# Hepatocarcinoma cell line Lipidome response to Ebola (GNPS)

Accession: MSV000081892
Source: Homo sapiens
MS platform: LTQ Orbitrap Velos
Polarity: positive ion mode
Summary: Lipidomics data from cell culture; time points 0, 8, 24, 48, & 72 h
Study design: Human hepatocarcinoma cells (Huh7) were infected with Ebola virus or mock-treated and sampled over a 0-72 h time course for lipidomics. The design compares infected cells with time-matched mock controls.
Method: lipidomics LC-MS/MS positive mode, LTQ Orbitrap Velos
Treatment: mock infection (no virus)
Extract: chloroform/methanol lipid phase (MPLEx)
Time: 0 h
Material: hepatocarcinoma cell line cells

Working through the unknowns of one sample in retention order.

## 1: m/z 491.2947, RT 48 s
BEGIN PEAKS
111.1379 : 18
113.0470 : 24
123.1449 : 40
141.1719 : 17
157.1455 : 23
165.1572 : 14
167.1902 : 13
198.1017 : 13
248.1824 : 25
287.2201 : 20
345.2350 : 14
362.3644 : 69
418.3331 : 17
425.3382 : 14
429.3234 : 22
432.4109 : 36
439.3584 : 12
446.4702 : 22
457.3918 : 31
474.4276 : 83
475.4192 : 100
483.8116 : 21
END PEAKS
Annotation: Mass differences fit C12H20O10 to 167.1902.

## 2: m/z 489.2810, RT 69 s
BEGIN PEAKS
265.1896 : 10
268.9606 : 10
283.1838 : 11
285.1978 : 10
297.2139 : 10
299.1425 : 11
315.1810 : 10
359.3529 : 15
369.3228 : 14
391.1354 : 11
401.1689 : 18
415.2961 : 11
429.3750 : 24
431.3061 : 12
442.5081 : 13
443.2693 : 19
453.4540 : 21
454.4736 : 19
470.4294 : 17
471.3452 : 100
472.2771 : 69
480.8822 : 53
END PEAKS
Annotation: Ion formula probably C26H42NaO7+. Some main peaks are unassigned, so the spectrum may be mixed.

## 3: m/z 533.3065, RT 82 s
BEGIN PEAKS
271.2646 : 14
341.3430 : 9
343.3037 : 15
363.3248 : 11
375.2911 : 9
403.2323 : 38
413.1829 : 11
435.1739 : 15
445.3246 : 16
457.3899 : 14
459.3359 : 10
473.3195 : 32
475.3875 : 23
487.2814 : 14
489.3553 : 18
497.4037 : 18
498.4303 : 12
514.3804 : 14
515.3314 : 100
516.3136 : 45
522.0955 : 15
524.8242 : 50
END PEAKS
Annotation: Ion formula probably C28H46NaO8+. A better scan would help confirm this. Some main peaks are unassigned, so the spectrum may be mixed.
